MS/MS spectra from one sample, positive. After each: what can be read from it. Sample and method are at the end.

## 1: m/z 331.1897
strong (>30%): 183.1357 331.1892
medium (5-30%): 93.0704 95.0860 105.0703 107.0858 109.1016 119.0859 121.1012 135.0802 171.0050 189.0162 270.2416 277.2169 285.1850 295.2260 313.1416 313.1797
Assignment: Tentative composition C20H27O4+. Retention 8.3 min.

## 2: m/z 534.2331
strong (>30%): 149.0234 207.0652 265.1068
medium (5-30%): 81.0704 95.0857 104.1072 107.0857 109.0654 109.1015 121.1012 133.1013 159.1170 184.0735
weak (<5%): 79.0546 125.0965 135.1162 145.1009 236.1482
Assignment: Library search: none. Candidate ion formulas, none certain: C27H36NO10+ (score 0.79, explains 87%). If C27H36NO10+: peaks explained: 265.1068 C14H17O5+, 207.0652 C11H11O4+, 159.1170 C12H15+, 149.0234 C8H5O3+, 145.1009 C11H13+, 135.1162 C10H15+, 133.1013 C10H13+, 125.0965 C8H13O+, 121.1012 C9H13+, 109.1015 C8H13+, 109.0654 C7H9O+, 107.0857 C8H11+, 95.0857 C7H11+, 81.0704 C6H9+, 79.0546 C6H7+. Retention 8.3 min.

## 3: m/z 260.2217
strong (>30%): 88.0762 [C4H10NO+] 106.0866 [C4H12NO2+ from *N(CCO)CCO]
medium (5-30%): 199.1692 [C12H23O2+ (C2H7NO lost)] 260.2210 [precursor]
weak (<5%): 242.2115
Assignment: [M+H]+ of C14H29NO3, probably N,N-bis(2-hydroxyethyl)decanamide, CCCCCCCCCC(=O)N(CCO)CCO. Likely class: Fatty Acyls. Retention 8.3 min.
Structure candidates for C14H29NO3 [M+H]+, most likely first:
  N,N-bis(2-hydroxyethyl)decanamide, CCCCCCCCCC(=O)N(CCO)CCO, p=77%
  something else, p=23%

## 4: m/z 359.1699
strong (>30%): 111.0443 [C6H7O2+] 155.0703 [C8H11O3+] 160.0968 173.0809 [C8H13O4+] 240.2321
medium (5-30%): 81.0705 [C6H9+] 83.0497 [C5H7O+] 93.0705 [C7H9+] 95.0860 [C7H11+] 109.1013 [C8H13+] 119.0857 [C9H11+] 129.0546 [C6H9O3+] 147.0806 [C10H11O+] 213.1119 [C11H17O4+] 243.1383 [C16H19O2+] 256.2268 324.1716 341.1743
Assignment: Tentative composition C17H27O8+. Retention 8.3 min.

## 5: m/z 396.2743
strong (>30%): 79.0549 [C6H7+] 81.0705 [C6H9+] 91.0547 [C7H7+] 93.0703 [C7H9+] 95.0862 [C7H11+] 105.0704 [C8H9+] 117.0701 [C9H9+] 119.0857 [C9H11+] 129.0699 [C10H9+] 131.0855 [C10H11+] 141.0697 [C11H9+] 143.0856 [C11H11+] 145.1013 [C11H13+] 155.1065 [C9H15O2+] 157.1011 [C12H13+] 169.1012 [C13H13+] 171.1167 [C13H15+] 183.1168 [C14H15+]
Assignment: Ion C22H38NO5+, likely [M+NH4]+ of C22H34O5; structure open. Retention 8.3 min.

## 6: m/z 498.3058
strong (>30%): 176.0916 [C7H14NO4+]
medium (5-30%): 86.0606 [C4H8NO+] 98.0604 [C5H8NO+] 110.0604 [C6H8NO+] 140.0703 [C7H10NO2+] 158.0812 [C7H12NO3+]
weak (<5%): 115.0755 [C6H11O2+]
Assignment: Tentative composition C26H44NO8+. Retention 8.3 min.

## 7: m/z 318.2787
strong (>30%): 91.0547 [C7H7+] 318.2788 [precursor]
medium (5-30%): 226.2164 [C14H28NO+ (C7H8 lost)]
weak (<5%): 81.0704 93.0704 95.0858 101.0602 107.0856 111.0442 112.0477 129.0547 136.1200 153.1275 154.1306 277.1423 301.1432
Assignment: Ion C21H36NO+, likely [M]+ of C21H36NO; structure open. Retention 8.4 min.
Structure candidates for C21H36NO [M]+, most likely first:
  CC(=O)CCCCCCCCCC[N+](C)(C)Cc1ccccc1 (in silico), p=21%
  something else, p=79%

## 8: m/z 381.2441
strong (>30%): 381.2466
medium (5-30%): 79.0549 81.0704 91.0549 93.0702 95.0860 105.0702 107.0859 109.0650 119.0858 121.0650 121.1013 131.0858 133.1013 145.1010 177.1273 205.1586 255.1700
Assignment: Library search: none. No confident formula. Fragments with one fitting formula: 145.1010 C11H13+, 133.1013 C10H13+, 131.0858 C10H11+, 121.1013 C9H13+, 121.0650 C8H9O+, 119.0858 C9H11+, 109.0650 C7H9O+, 107.0859 C8H11+, 105.0702 C8H9+, 95.0860 C7H11+, 93.0702 C7H9+, 91.0549 C7H7+, 81.0704 C6H9+. Often a marker: 91.0549 (benzyl or tropylium); isomers are possible. Retention 8.4 min.

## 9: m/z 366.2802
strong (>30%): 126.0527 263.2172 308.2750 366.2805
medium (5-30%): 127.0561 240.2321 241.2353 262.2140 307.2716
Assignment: Tentative composition C19H38N2NaO3+. What was isolated is the M+1 isotope of that ion. Retention 8.4 min.

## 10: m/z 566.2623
strong (>30%): 91.0547 [C7H7+] 105.0703 [C8H9+] 119.0856 [C9H11+] 121.1012 [C9H13+] 131.0856 [C10H11+] 133.1012 [C10H13+] 147.1167 [C11H15+] 171.1163 [C13H15+] 213.1636 [C16H21+] 231.1742 [C16H23O+]
medium (5-30%): 79.0548 [C6H7+] 81.0704 [C6H9+] 93.0702 [C7H9+] 135.1168 [C10H15+] 145.1010 [C11H13+] 149.0960 [C10H13O+] 157.1012 [C12H13+] 323.2214
Assignment: Tentatively the lipid SQMG 16:4 (C25H40O11S, [M+NH4]+). Retention 8.5 min.

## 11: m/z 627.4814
strong (>30%): 79.0548 [C6H7+] 81.0704 [C6H9+] 93.0705 [C7H9+] 95.0861 [C7H11+] 105.0703 [C8H9+] 107.0859 [C8H11+] 109.1016 [C8H13+] 119.0857 [C9H11+] 121.1013 [C9H13+] 131.0854 [C10H11+] 133.1011 [C10H13+] 135.1168 [C10H15+] 145.1011 [C11H13+] 147.1167 [C11H15+] 149.1323 [C11H17+] 159.1171 [C12H15+] 365.2777 519.4193
Assignment: Ion C36H67O8+, likely [M+H]+ of C36H66O8; structure open. Retention 8.6 min.

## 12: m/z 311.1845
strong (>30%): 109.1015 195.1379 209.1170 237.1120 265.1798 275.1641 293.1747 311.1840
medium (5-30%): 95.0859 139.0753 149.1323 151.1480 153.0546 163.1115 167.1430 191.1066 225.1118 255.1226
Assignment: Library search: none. No confident formula. Losses from the precursor: H2O to 293.1747, 2 H2O to 275.1641, CH2O2 to 265.1798, C4H8 to 255.1226. Fragments with one fitting formula: 167.1430 C11H19O+, 153.0546 C8H9O3+, 149.1323 C11H17+, 109.1015 C8H13+, 95.0859 C7H11+. Retention 8.6 min.

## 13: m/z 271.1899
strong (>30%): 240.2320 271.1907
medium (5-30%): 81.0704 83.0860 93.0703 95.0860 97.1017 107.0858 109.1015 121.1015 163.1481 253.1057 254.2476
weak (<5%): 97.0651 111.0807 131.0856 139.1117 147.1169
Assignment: Ion C15H27O4+, likely [M+H]+ of C15H26O4; structure open. Retention 8.6 min.

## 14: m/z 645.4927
strong (>30%): 79.0549 [C6H7+] 81.0705 [C6H9+] 93.0704 [C7H9+] 95.0860 [C7H11+] 105.0702 [C8H9+] 107.0859 [C8H11+] 109.1014 [C8H13+] 119.0856 [C9H11+] 121.1013 [C9H13+] 131.0856 [C10H11+] 133.1012 [C10H13+] 135.1169 [C10H15+] 145.1013 [C11H13+] 147.1168 [C11H15+] 149.1325 [C11H17+] 369.3516 519.4207 537.4299
Assignment: Tentative composition C36H69O9+. This ion alone may not settle the call. Retention 8.6 min.

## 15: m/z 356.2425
strong (>30%): 91.0547 [C7H7+] 95.0860 [C7H11+] 121.1016 [C9H13+] 126.0220 133.1012 [C10H13+] 147.1173 [C11H15+] 195.1376 [C12H19O2+] 209.1178 [C12H17O3+] 213.1638 [C16H21+] 219.1741 [C15H23O+] 231.1748 [C16H23O+] 237.1126 275.1645 [C17H23O3+ (C2H11NO2 lost)] 293.1762 [C17H25O4+ (C2H9NO lost)] 311.1847 315.1567 321.1685
medium (5-30%): 93.0704 [C7H9+]
Assignment: Ion C19H34NO5+, likely [M+NH4]+ of C19H30O5; structure open. This scan alone may not settle the call. Retention 8.6 min.

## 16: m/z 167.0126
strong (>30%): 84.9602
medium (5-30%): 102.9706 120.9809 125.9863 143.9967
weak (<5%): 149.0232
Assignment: Probably not a sample metabolite as such: calcium adduct ion, CaC5H7N2O2+. Retention 8.6 min.

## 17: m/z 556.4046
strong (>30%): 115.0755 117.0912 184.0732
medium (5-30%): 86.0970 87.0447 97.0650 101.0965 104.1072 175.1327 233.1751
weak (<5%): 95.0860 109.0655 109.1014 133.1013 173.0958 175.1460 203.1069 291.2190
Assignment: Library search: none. No confident formula. Fragments with one fitting formula: 117.0912 C6H13O2+, 115.0755 C6H11O2+, 104.1072 C5H14NO+, 101.0965 C6H13O+, 97.0650 C6H9O+, 87.0447 C4H7O2+, 86.0970 C5H12N+. Often a marker: 104.1072 (choline); isomers are possible. Retention 8.7 min.

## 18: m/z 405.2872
strong (>30%): 94.0656 [C6H8N+] 262.2529 [C18H32N+]
medium (5-30%): 80.0500 [C5H6N+] 81.0705 [C6H9+] 91.0547 [C7H7+] 93.0703 [C7H9+] 95.0858 [C7H11+] 107.0859 [C8H11+] 119.0855 [C9H11+] 126.0317 [C2H9NO3P+] 133.1012 [C10H13+] 245.2249 280.2636 [C18H34NO+] 370.2509 [C20H37NO3P+ (H2O + NH3 lost)]
weak (<5%): 79.0546 96.0812 [C6H10N+] 105.0703 [C8H9+] 121.1014 [C9H13+]
Assignment: Tentative composition C20H42N2O4P+. Retention 8.7 min.
Structure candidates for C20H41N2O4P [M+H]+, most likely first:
  CCCCCCCCCC=CCCC=CC(O)C(N)COP(=O)(O)CCN (in silico), p=13%
  something else, p=87%

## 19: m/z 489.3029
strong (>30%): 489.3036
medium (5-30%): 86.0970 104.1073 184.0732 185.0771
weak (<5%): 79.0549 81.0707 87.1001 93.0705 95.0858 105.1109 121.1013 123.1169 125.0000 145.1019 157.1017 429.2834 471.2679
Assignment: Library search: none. No confident formula. Fragments with one fitting formula: 123.1169 C9H15+, 121.1013 C9H13+, 104.1073 C5H14NO+, 93.0705 C7H9+, 86.0970 C5H12N+. Often a marker: 104.1073 (choline); isomers are possible. Retention 8.7 min.

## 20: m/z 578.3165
strong (>30%): 213.1119 [C11H17O4+] 227.1276 [C12H19O4+]
medium (5-30%): 83.0861 [C6H11+] 97.1016 [C7H13+] 125.0963 [C8H13O+] 143.0703 [C7H11O3+] 175.0968 [C8H15O4+] 189.1121 [C9H17O4+] 199.0959 245.1370 373.1858 [C18H29O8+] 383.2050 387.2010 [C19H31O8+] 397.2219 [C21H33O7+] 401.2159 415.2329 [C21H35O8+] 525.2701 [C27H41O10+ (2 H2O + NH3 lost)] 543.2786
Assignment: Tentative composition C27H48NO12+. Retention 8.8 min.

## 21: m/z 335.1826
strong (>30%): 335.1828 [precursor]
medium (5-30%): 89.0602 97.1016 [C7H13+] 151.0965 [C6H15O4+]
weak (<5%): 81.0705 [C6H9+] 83.0862 [C6H11+] 95.0861 [C7H11+] 107.0857 [C8H11+] 109.1015 [C8H13+] 111.1168 [C8H15+] 119.0856 [C9H11+] 133.0860 257.1537 [C17H21O2+ (H7NaO3 lost)] 271.2060 294.2038 299.2010 317.1737 [C17H26NaO4+ (H2O lost)] 317.2106
Assignment: Tentative composition C17H28NaO5+. This ion alone may not settle the call. Retention 8.8 min.

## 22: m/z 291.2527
strong (>30%): 83.0861 [C6H11+] 89.0602 97.1016 [C7H13+] 107.0705 [C4H11O3+] 111.1171 [C8H15+] 273.1873
medium (5-30%): 81.0705 [C6H9+] 93.0703 [C7H9+] 95.0860 [C7H11+] 97.0650 [C6H9O+] 107.0857 [C8H11+] 109.1015 [C8H13+] 121.1013 [C9H13+] 149.0233 171.1375 233.1528 273.1493 291.2523 [precursor]
Assignment: Ion C16H35O4+, likely [M+H]+ of C16H34O4; structure open. Retention 8.8 min.

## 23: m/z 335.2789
strong (>30%): 89.0602 97.1017 [C7H13+] 151.0965 [C6H15O4+]
medium (5-30%): 81.0706 [C6H9+] 83.0861 [C6H11+] 93.0701 [C7H9+] 95.0859 [C7H11+] 107.0859 [C8H11+] 109.1013 [C8H13+] 111.1173 [C8H15+] 119.0858 [C9H11+] 123.0806 [C8H11O+] 133.0860 271.2060 299.2008 317.1735 317.2108 335.2768 [precursor]
Assignment: Ion C18H39O5+, likely [M+H]+ of C18H38O5; structure open. Retention 8.9 min.
Structure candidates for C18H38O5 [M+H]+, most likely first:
  12-[2-[2-(2-hydroxyethoxy)ethoxy]ethoxy]dodecan-1-ol, OCCCCCCCCCCCCOCCOCCOCCO, p=10%
  1-[2-[2-(2-hydroxyethoxy)ethoxy]ethoxy]dodecan-2-ol, CCCCCCCCCCC(O)COCCOCCOCCO, p=8%
  something else, p=82%

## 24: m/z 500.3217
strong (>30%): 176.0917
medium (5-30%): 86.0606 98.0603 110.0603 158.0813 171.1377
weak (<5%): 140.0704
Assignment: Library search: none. Candidate ion formulas, none certain: C26H46NO8+ (score 0.70, explains 82%). If C26H46NO8+: peaks explained: 176.0917 C7H14NO4+, 171.1377 C10H19O2+, 158.0813 C7H12NO3+, 140.0704 C7H10NO2+, 110.0603 C6H8NO+, 98.0603 C5H8NO+, 86.0606 C4H8NO+. Retention 8.9 min.

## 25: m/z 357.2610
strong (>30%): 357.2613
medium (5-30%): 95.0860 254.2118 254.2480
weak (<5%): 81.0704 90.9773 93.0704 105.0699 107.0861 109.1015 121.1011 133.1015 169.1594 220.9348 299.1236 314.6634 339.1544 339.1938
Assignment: The ion is C18H38NaO5+. This ion alone may not settle the call. Retention 8.9 min.

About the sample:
Source given for the study: environmental samples
Instrument: Q Exactive
Preparation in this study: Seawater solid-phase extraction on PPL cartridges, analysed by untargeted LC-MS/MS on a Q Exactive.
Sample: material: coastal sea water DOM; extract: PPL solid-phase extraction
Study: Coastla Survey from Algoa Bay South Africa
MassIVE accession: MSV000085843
